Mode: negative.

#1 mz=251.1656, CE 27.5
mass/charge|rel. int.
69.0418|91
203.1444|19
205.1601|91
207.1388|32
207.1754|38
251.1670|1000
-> Composition C15H23O3-; not identified further. Confidence 1.00.
Peak formulas, by exact mass: 203.1444: C14H19O- (loss of CH4O2) | 205.1601: C14H21O- (loss of CH2O2) | 207.1388: C13H19O2- (loss of C2H4O) | 207.1754: C14H23O- (loss of CO2) | 251.1670: C15H23O3- precursor

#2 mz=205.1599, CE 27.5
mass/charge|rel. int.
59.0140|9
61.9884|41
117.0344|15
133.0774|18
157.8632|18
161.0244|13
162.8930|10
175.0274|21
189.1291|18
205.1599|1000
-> Ion formula probably C14H21O-.

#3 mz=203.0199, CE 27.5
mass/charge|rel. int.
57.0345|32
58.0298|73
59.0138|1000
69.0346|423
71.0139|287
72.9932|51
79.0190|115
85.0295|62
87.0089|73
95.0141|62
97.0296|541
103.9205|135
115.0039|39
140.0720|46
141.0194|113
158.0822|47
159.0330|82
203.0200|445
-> Tentatively Daucic acid, O=C(O)C1=CC(O)C(O)C(C(=O)O)O1 (C7H8O7, [M-H]-). Confidence 0.59.
Possible structures for C7H8O7 [M-H]- (probability): Daucic acid, O=C(O)C1=CC(O)C(O)C(C(=O)O)O1: 59% | O=C(O)CC(O)C1OC(=O)C(O)=C1O: 4% | not listed: 37%
Peak formulas, by exact mass: 59.0138: C2H3O2- (loss of C5H4O5) | 69.0346: C4H5O- (loss of C3H2O6) | 71.0139: C3H3O2- (loss of C4H4O5) | 72.9932: C2HO3- (loss of C5H6O4) | 79.0190: C5H3O- (loss of C2H4O6) | 85.0295: C4H5O2- (loss of C3H2O5) | 87.0089: C3H3O3- (loss of C4H4O4) | 95.0141: C5H3O2- (loss of C2H4O5) | 97.0296: C5H5O2- (loss of C2H2O5) | 141.0194: C6H5O4- (loss of CH2O3) | 203.0200: C7H7O7- precursor

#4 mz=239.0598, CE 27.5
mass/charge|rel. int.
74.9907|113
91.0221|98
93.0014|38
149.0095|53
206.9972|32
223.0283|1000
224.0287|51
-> Ranked ion formulas (unconfirmed): C8H15O6S- 0.78. The first would be C8H16O6S as [M-H]-. Under C8H15O6S-: assigned ions: 223.0283 C7H11O6S-, 149.0095 C4H5O6-, 91.0221 C3H7OS-, 74.9907 C2H3OS-.

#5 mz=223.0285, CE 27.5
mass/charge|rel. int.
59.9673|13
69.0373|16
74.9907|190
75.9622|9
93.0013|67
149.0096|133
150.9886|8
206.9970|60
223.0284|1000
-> Ranked ion formulas (unconfirmed): C7H11O6S- 0.75. The first would be C7H12O6S as [M-H]-. Under C7H11O6S-: main product ions: 206.9970 C6H7O6S-, 149.0096 C4H5O6-, 93.0013 C2H5O2S-, 74.9907 C2H3OS-.

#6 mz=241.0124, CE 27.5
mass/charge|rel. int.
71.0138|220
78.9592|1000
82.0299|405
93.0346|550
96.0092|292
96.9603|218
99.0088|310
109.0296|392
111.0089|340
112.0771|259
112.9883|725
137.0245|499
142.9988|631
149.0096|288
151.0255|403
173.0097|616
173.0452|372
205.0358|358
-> Ranked ion formulas (unconfirmed): C6H10O8P- 0.23. Precursor loses HCl to 205.0358, C6H10O5 to 78.9592. Small ions: 173.0097 C6H5O6-, 142.9988 C5H3O5-, 111.0089 C5H3O3-, 99.0088 C4H3O3-, 96.0092 C4H2NO2-, 82.0299 C4H4NO-, 71.0138 C3H3O2-.

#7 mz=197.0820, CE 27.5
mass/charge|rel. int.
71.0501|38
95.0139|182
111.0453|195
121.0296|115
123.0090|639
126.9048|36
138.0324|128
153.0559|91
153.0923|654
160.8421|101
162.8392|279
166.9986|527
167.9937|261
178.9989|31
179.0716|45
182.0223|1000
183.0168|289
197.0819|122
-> Ion C10H13O4-, likely [M-H]- of C10H14O4; structure open. Some main peaks are unassigned, so the spectrum may be mixed.

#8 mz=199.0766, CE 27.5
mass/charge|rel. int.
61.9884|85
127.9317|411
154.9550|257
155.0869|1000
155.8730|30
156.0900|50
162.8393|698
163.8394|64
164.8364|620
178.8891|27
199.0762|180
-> Ion C13H11O2-, likely [M-H]- of C13H12O2; structure open. Some main peaks are unassigned, so the spectrum may be mixed.

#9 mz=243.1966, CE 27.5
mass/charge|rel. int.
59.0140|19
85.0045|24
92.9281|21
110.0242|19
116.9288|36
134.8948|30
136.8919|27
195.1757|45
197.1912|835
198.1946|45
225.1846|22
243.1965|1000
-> Ranked ion formulas (unconfirmed): C14H27O3- 0.94. Under C14H27O3-: assigned ions: 197.1912 C13H25O-, 195.1757 C13H23O-. Precursor loses CH2O2 to 197.1912.

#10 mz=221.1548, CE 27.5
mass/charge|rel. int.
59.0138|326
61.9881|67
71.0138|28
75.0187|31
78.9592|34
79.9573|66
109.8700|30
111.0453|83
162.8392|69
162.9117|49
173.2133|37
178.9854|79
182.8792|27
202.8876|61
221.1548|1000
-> Composition C14H21O2-; not identified further.

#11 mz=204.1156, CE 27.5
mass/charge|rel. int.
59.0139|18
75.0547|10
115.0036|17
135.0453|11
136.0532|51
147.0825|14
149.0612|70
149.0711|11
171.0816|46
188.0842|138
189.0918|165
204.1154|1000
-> Precursor loses C5H8 to 136.0532.

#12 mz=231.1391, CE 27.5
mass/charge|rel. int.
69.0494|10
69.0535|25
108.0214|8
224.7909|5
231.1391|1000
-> Ion C15H19O2-, likely [M-H]- of C15H20O2; structure open.

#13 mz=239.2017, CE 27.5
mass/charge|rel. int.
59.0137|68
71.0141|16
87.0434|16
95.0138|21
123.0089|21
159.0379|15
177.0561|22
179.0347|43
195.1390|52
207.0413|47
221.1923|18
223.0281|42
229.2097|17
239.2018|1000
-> Ion C15H27O2-, likely [M-H]- of C15H28O2; structure open.

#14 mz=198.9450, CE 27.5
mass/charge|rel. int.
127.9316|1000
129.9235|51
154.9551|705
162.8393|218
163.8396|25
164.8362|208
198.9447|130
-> Reads as inorganic or metal-containing ion. Confidence 0.80.

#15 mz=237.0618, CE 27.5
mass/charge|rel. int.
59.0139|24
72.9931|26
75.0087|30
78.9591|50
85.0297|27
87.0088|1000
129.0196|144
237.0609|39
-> Tentatively O=C(O)C(=O)CC(O)C(O)C(O)C(O)CO (C8H14O8, [M-H]-). Confidence 0.52.
Possible structures for C8H14O8 [M-H]- (probability): O=C(O)C(=O)CC(O)C(O)C(O)C(O)CO: 52% | 3-Deoxy-manno-oct-2-ulosonic acid, O=C(O)C1(O)CC(O)C(O)C(C(O)CO)O1: 26% | not listed: 22%
Peak formulas, by exact mass: 87.0088: C3H3O3- (loss of C5H10O5) | 129.0196: C5H5O4- (loss of C3H8O4) | 237.0609: C8H13O8- precursor

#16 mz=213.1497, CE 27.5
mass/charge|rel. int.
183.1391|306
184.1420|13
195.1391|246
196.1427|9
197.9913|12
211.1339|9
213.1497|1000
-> Ion C12H21O3-, likely [M-H]- of C12H22O3; structure open. Confidence 1.00.
Peak formulas, by exact mass: 183.1391: C11H19O2- (loss of CH2O) | 195.1391: C12H19O2- (loss of H2O) | 213.1497: C12H21O3- precursor

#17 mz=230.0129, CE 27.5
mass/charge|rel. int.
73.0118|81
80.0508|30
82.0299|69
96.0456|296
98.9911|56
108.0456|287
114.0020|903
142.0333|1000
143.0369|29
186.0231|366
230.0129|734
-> Tentatively O=C(O)C1CSC2(C(=O)O)CCC(=O)N12 (C8H9NO5S, [M-H]-). Class: Carboxylic acids and derivatives. Confidence 0.54.
Possible structures for C8H9NO5S [M-H]- (probability): O=C(O)C1CSC2(C(=O)O)CCC(=O)N12: 54% | not listed: 46%
Peak formulas, by exact mass: 73.0118: C3H5S- (loss of C5H3NO5) | 82.0299: C4H4NO- (loss of C4H4O4S) | 96.0456: C5H6NO- (loss of C3H2O4S) | 98.9911: C4H3OS- (loss of C4H5NO4) | 108.0456: C6H6NO- (loss of C2H2O4S) | 114.0020: C4H4NOS- (loss of C4H4O4) | 142.0333: C6H8NOS- (loss of C2O4) | 186.0231: C7H8NO3S- (loss of CO2) | 230.0129: C8H8NO5S- precursor

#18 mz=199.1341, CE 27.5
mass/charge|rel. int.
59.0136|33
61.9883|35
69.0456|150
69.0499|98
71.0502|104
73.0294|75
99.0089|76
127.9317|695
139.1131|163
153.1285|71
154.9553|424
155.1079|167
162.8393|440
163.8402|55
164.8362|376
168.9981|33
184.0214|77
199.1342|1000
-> Composition C11H19O3-; not identified further. Some main peaks are unassigned, so the spectrum may be mixed.

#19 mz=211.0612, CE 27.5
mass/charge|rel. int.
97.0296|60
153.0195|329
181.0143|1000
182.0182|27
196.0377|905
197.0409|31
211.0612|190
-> Tentatively Methyl syringate, COC(=O)c1cc(OC)c(O)c(OC)c1 (C10H12O5, [M-H]-). Class: Organooxygen compounds. Confidence 0.52.
Possible structures for C10H12O5 [M-H]- (probability): Methyl syringate, COC(=O)c1cc(OC)c(O)c(OC)c1: 52% | 1-(2,4-dihydroxy-3,6-dimethoxyphenyl)ethanone, COc1cc(O)c(OC)c(O)c1C(C)=O: 6% | 1-(2,5-dihydroxy-3,4-dimethoxyphenyl)ethanone, COc1c(O)cc(C(C)=O)c(O)c1OC: 4% | not listed: 38%
Peak formulas, by exact mass: 97.0296: C5H5O2- (loss of C5H6O3) | 153.0195: C7H5O4- (loss of C3H6O) | 181.0143: C8H5O5- (loss of C2H6) | 196.0377: C9H8O5-• | 211.0612: C10H11O5- precursor

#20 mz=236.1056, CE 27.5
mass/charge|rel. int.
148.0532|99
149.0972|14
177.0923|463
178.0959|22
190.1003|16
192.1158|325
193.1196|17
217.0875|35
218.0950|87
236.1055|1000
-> Ranked ion formulas (unconfirmed): C9H19NO4P- 0.18. Precursor loses H2O to 218.0950, CO2 to 192.1158.

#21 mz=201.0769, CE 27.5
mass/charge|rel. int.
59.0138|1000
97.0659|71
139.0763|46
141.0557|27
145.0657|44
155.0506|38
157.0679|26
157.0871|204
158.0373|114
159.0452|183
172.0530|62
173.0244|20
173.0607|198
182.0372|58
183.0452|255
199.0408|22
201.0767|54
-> Ranked ion formulas (unconfirmed): C9H13O5- 0.74. The first would be C9H14O5 as [M-H]-. Under C9H13O5-: fragments: 157.0871 C8H13O3-, 139.0763 C8H11O2-, 97.0659 C6H9O-, 59.0138 C2H3O2-. Precursor loses CO2 to 157.0871.

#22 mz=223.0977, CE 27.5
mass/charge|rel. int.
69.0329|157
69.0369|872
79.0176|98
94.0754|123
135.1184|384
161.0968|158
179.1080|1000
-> Tentatively Olivetolcarboxylic acid, CCCCCc1cc(O)cc(O)c1C(=O)O (C12H16O4, [M-H]-). Confidence 0.61.
Possible structures for C12H16O4 [M-H]- (probability): Olivetolcarboxylic acid, CCCCCc1cc(O)cc(O)c1C(=O)O: 61% | not listed: 39%
Peak formulas, by exact mass: 135.1184: C10H15- (loss of C2O4) | 161.0968: C11H13O- (loss of CH2O3) | 179.1080: C11H15O2- (loss of CO2)

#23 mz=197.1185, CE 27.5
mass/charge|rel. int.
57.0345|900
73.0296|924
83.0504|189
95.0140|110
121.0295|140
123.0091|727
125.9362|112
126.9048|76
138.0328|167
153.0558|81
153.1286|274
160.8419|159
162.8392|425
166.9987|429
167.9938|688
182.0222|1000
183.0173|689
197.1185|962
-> Composition C11H17O3-; not identified further. Some main peaks are unassigned, so the spectrum may be mixed.

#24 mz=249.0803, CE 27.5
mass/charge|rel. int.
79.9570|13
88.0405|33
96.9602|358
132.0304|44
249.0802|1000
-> Ion C10H17O5S-, likely [M-H]- of C10H18O5S; structure open. Confidence 0.78.
Possible structures for C10H18O5S [M-H]- (probability): CC1=CCC(CC(O)OS(=O)(=O)O)C1(C)C: 20% | CC1(C)C2CC(OS(=O)(=O)O)C(C)(O)C1C2: 10% | (1-hydroxy-4-prop-2-enylhept-6-en-3-yl) hydrogen sulfate, C=CCC(CC=C)C(CCO)OS(=O)(=O)O: 6% | not listed: 64%
Peak formulas, by exact mass: 96.9602: HO4S- (loss of C10H16O) | 249.0802: C10H17O5S- precursor

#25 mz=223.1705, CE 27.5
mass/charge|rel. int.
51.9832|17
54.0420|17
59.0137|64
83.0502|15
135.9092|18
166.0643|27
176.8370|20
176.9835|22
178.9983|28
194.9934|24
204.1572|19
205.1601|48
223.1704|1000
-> Composition C14H23O2-; not identified further.

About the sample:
Study organism: Schisandra chinensis
MS platform: Q Exactive
Study: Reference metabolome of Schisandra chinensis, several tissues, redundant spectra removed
